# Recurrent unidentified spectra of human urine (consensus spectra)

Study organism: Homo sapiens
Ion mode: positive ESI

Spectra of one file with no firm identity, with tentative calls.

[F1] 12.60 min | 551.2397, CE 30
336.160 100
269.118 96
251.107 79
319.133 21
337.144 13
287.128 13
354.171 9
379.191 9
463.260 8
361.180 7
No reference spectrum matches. Formula candidates: C30H35N2O8+ 0.49.

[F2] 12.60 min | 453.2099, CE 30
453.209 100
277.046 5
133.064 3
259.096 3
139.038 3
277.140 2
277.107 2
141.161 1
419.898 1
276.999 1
Ion formula probably C18H38KO10+. Another ion of the same compound would help confirm this.

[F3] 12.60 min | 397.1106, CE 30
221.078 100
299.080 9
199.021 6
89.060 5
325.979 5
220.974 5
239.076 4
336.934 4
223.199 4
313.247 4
C16H22NaO10+; most likely C16H22O10 as [M+Na]+. No structure assigned. This scan alone may not settle the call. Confidence 0.92.
Peaks: 89.060 C4H9O2+ | 199.021 C6H8NaO6+ | 221.078 C10H14NaO4+ | 239.076 C8H15O8+

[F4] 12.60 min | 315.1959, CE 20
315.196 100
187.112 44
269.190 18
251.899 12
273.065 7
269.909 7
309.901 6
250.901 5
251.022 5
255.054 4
Tentatively CC(C)c1ccc2c(c1)C(=O)CC1C(C)(C(=O)O)CCCC21C or a related isomer (C20H26O3, [M+H]+). Confidence 0.68.
Peaks: 187.112 C13H15O+ | 269.190 C19H25O+ (loss of CH2O2) | 315.196 C20H27O3+ (precursor)
Ranked candidates for C20H26O3 [M+H]+: CC(C)c1ccc2c(c1)C(=O)CC1C(C)(C(=O)O)CCCC21C, p=46% | CC(C)c1ccc2c(c1)C(=O)CC1C(C)(OC=O)CCCC21C, p=5% | 12-Oxograndiflorenic acid, C=C1CC23CCC4C(C)(C(=O)O)CCCC4(C)C2=CC(=O)C1C3, p=3% | CC(C)c1ccc2c(c1)C(=O)CC1(C)C(C(=O)O)CCCC21C, p=3% | C=CCOc1ccc2c(c1)C1(C)CCCC(C)(C(=O)O)C1CC2, p=3% | other, p=40%

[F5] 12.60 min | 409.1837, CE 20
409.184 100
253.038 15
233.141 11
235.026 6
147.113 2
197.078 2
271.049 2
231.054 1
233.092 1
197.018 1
Ion formula probably C16H34KO9+. Another ion of the same compound would help confirm this.

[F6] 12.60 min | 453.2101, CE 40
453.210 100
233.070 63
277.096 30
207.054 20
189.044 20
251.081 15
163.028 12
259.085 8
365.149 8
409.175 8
Ion formula probably C18H38KO10+. Another ion of the same compound would help confirm this. Some main peaks are unassigned, so the spectrum may be mixed.

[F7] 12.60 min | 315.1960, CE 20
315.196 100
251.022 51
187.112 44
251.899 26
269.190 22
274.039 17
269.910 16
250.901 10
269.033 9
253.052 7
The ion is C20H27O3+.

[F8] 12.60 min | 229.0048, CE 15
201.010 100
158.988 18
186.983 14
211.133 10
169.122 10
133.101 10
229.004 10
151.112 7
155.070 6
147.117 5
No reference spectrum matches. No formula scored well. Neutral losses: CO to 201.010.

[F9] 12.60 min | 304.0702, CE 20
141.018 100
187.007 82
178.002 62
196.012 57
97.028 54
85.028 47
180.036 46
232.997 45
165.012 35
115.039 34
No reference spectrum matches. No formula scored well. By mass alone: 115.039 C5H7O3+, 97.028 C5H5O2+, 85.028 C4H5O2+.

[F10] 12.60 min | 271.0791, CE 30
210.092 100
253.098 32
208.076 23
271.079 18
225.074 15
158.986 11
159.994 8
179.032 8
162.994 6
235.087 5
The ion is C10H16NaO7+. This scan alone may not settle the call. Some main peaks are unassigned, so the spectrum may be mixed.

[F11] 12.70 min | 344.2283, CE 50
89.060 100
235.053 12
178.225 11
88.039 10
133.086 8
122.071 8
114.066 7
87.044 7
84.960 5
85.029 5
[M+NH4]+ of C14H30O8; best candidate, uncertain: heptaethylene glycol, OCCOCCOCCOCCOCCOCCOCCO. This scan alone may not settle the call. Confidence 0.58.
Peaks: 85.029 C4H5O2+ | 87.044 C4H7O2+ | 89.060 C4H9O2+ | 133.086 C6H13O3+
Ranked candidates for C14H30O8 [M+NH4]+: heptaethylene glycol, OCCOCCOCCOCCOCCOCCOCCO, p=58% | 2-(1,2,12-trihydroperoxydodecan-2-yloxy)ethanol, OCCOC(CCCCCCCCCCOO)(COO)OO, p=4% | other, p=38%

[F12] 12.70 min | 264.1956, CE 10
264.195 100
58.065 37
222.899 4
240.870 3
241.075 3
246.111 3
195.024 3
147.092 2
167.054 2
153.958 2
Tentatively Tramadol, COc1cccc(C2(O)CCCCC2CN(C)C)c1 or a related isomer (C16H25NO2, [M+H]+). This scan alone may not settle the call. Confidence 0.57.
Peaks: 58.065 C3H8N+ | 264.195 C16H26NO2+ (precursor)
Ranked candidates for C16H25NO2 [M+H]+: Tramadol, COc1cccc(C2(O)CCCCC2CN(C)C)c1, p=27% | Desvenlafaxine, CN(C)CC(c1ccc(O)cc1)C1(O)CCCCC1, p=9% | CC1CCCC(CN(C)C)C1(O)c1cccc(O)c1, p=3% | other, p=61%

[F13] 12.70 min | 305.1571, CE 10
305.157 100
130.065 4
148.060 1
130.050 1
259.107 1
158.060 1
The ion is C12H26NaO7+. Another ion of the same compound would help confirm this.

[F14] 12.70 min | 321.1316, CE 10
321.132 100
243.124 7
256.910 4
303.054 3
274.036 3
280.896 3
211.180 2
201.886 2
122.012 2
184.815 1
The ion is C12H26KO7+. Another ion of the same compound would help confirm this.

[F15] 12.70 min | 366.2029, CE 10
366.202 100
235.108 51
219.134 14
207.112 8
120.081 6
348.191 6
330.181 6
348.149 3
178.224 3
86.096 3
Tentatively Phe-Leu-Ser, CC(C)CC(NC(=O)C(N)Cc1ccccc1)C(=O)NC(CO)C(=O)O or a related isomer (C18H27N3O5, [M+H]+). Confidence 0.52.
Peaks: 86.096 C5H12N+ | 120.081 C8H10N+ | 207.112 C11H15N2O2+ | 219.134 C9H19N2O4+ | 235.108 C12H15N2O3+ | 330.181 C18H24N3O3+ (loss of 2 H2O) | 366.202 C18H28N3O5+ (precursor)

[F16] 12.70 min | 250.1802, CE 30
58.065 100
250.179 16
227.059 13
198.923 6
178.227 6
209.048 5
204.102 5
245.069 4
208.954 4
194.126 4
[M+H]+ of C15H23NO2; best candidate, uncertain: N,O-Desmethyltramadol, CN(C)CC1CCCCC1(O)c1cccc(O)c1. Confidence 0.69.
Peaks: 58.065 C3H8N+ | 250.179 C15H24NO2+ (precursor)
Ranked candidates for C15H23NO2 [M+H]+: N,O-Desmethyltramadol, CN(C)CC1CCCCC1(O)c1cccc(O)c1, p=69% | other, p=31%

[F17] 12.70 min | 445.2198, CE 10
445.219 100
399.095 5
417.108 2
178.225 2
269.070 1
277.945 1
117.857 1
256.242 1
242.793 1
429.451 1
Ion formula probably C21H29N6O5+. This scan alone may not settle the call.

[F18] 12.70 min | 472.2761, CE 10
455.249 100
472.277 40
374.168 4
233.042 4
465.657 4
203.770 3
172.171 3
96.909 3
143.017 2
C20H42NO11+; most likely C20H38O11 as [M+NH4]+. No structure assigned. This scan alone may not settle the call. Confidence 0.70.
Peaks: 455.249 C20H39O11+ (loss of NH3) | 472.277 C20H42NO11+ (precursor)

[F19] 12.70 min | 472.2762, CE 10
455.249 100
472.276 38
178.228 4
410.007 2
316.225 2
C20H42NO11+; most likely C20H38O11 as [M+NH4]+. No structure assigned. This scan alone may not settle the call. Confidence 0.89.
Peaks: 455.249 C20H39O11+ (loss of NH3) | 472.276 C20H42NO11+ (precursor)

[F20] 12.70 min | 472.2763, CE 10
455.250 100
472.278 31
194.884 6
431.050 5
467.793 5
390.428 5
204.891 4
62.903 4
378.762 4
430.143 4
C20H42NO11+; most likely C20H38O11 as [M+NH4]+. No structure assigned. This scan alone may not settle the call. Confidence 0.70.
Peaks: 455.250 C20H39O11+ (loss of NH3) | 472.278 C20H42NO11+ (precursor)

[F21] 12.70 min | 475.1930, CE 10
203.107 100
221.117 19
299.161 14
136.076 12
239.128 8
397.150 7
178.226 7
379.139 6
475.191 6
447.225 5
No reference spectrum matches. Formula candidates: C20H31N2O11+ 0.59. Top candidate: [M+NH4]+ of C20H27NO11. Assuming C20H31N2O11+: fragments: 397.150 C19H25O9+, 379.139 C19H23O8+, 299.161 C14H23N2O5+, 239.128 C13H19O4+, 221.117 C13H17O3+, 203.107 C13H15O2+, 136.076 C8H10NO+. Neutral losses: C6H8O6 to 299.161.

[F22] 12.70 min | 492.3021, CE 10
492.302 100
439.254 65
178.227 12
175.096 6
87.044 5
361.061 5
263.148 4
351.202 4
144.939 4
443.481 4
Tentatively OCCOCCOCCOCCOCCOOCCOCCOCCOCCOCCO or a related isomer (C20H42O12, [M+NH4]+). Class: Organooxygen compounds. This scan alone may not settle the call. Confidence 0.52.
Peaks: 87.044 C4H7O2+ | 175.096 C8H15O4+ | 439.254 C20H39O10+ (loss of 2 H2O + NH3) | 492.302 C20H46NO12+ (precursor)
Ranked candidates for C20H42O12 [M+NH4]+: OCCOCCOCCOCCOCCOOCCOCCOCCOCCOCCO, p=16% | other, p=84%

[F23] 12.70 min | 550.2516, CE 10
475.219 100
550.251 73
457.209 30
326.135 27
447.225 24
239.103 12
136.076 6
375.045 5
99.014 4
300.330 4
C25H36N5O9+; most likely C25H35N5O9 as [M+H]+. No structure assigned. This scan alone may not settle the call. Confidence 0.74.
Peaks: 136.076 C8H10NO+ | 239.103 C11H15N2O4+ | 326.135 C14H20N3O6+ | 447.225 C22H31N4O6+ | 457.209 C23H29N4O6+ (loss of C2H7NO3) | 475.219 C23H31N4O7+ (loss of C2H5NO2) | 550.251 C25H36N5O9+ (precursor)

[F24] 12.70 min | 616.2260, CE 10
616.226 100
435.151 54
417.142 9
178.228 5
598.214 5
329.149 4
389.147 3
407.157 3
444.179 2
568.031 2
C28H34N5O11+; most likely C28H33N5O11 as [M+H]+. No structure assigned. This scan alone may not settle the call. Confidence 0.93.
Peaks: 389.147 C18H21N4O6+ | 407.157 C18H23N4O7+ | 417.142 C19H21N4O7+ | 435.151 C19H23N4O8+ | 598.214 C28H32N5O10+ (loss of H2O) | 616.226 C28H34N5O11+ (precursor)
Ranked candidates for C28H33N5O11 [M+H]+: NC(CC(=O)O)C(=O)NCC(=O)NC(CC(=O)O)C(=O)NC(Cc1ccccc1)C(=O)NC(Cc1ccc(O)cc1)C(=O)O (in silico), p=13% | other, p=87%

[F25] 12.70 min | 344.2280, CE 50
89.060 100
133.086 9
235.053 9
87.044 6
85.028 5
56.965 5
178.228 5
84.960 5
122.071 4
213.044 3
[M+NH4]+ of C14H30O8; best candidate, uncertain: heptaethylene glycol, OCCOCCOCCOCCOCCOCCOCCO. This scan alone may not settle the call. Confidence 0.58.
Peaks: 85.028 C4H5O2+ | 87.044 C4H7O2+ | 89.060 C4H9O2+ | 133.086 C6H13O3+
Ranked candidates for C14H30O8 [M+NH4]+: heptaethylene glycol, OCCOCCOCCOCCOCCOCCOCCO, p=58% | 2-(1,2,12-trihydroperoxydodecan-2-yloxy)ethanol, OCCOC(CCCCCCCCCCOO)(COO)OO, p=4% | other, p=38%

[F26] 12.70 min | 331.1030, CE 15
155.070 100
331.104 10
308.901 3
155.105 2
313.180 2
C14H19O9+; most likely C14H18O9 as [M+H]+. No structure assigned. Confidence 0.82.
Peaks: 155.070 C8H11O3+ | 331.104 C14H19O9+ (precursor)
Ranked candidates for C14H18O9 [M+H]+: CCc1cc(O)c(OC2OC(C(=O)O)C(O)C(O)C2O)c(O)c1, p=16% | other, p=84%

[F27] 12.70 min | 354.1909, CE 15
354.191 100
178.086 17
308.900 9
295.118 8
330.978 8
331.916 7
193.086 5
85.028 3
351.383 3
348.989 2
The ion is C18H28NO6+. This scan alone may not settle the call.

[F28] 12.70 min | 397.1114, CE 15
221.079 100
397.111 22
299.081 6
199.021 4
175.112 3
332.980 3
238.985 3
C16H22NaO10+; most likely C16H22O10 as [M+Na]+. No structure assigned. This scan alone may not settle the call. Confidence 0.92.
Peaks: 221.079 C10H14NaO4+ | 397.111 C16H22NaO10+ (precursor)

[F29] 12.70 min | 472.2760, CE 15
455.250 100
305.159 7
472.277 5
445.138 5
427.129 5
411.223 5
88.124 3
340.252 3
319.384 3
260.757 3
C20H42NO11+; most likely C20H38O11 as [M+NH4]+. No structure assigned. This scan alone may not settle the call. Confidence 0.70.
Peaks: 411.223 C18H35O10+ (loss of C2H7NO) | 455.250 C20H39O11+ (loss of NH3) | 472.277 C20H42NO11+ (precursor)

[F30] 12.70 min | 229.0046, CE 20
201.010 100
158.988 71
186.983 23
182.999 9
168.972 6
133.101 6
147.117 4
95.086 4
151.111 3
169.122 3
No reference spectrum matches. No formula scored well. Neutral losses: CO to 201.010.

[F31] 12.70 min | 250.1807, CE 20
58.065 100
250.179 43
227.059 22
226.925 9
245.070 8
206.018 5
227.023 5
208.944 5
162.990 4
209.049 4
[M+H]+ of C15H23NO2; best candidate, uncertain: N,O-Desmethyltramadol, CN(C)CC1CCCCC1(O)c1cccc(O)c1. Confidence 0.68.
Peaks: 58.065 C3H8N+ | 250.179 C15H24NO2+ (precursor)
Ranked candidates for C15H23NO2 [M+H]+: N,O-Desmethyltramadol, CN(C)CC1CCCCC1(O)c1cccc(O)c1, p=68% | other, p=32%

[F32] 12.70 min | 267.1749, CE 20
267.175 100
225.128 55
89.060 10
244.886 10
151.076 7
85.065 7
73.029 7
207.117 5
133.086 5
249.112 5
Ion formula probably C19H23O+. Confidence 0.71.
Peaks: 85.065 C5H9O+ | 207.117 C16H15+ (loss of C3H8O) | 225.128 C16H17O+ (loss of C3H6) | 267.175 C19H23O+ (precursor)

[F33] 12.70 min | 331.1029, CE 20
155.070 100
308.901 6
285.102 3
C14H19O9+; most likely C14H18O9 as [M+H]+. No structure assigned. This scan alone may not settle the call. Confidence 0.90.
Peaks: 155.070 C8H11O3+

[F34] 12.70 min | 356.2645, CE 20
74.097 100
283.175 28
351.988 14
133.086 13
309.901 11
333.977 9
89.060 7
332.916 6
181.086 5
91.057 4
Ion formula probably C16H38NO7+. The call may need more than this one scan. Confidence 0.65.
Peaks: 89.060 C4H9O2+ | 133.086 C6H13O3+ | 181.086 C10H13O3+ | 283.175 C12H27O7+ (loss of C4H11N)
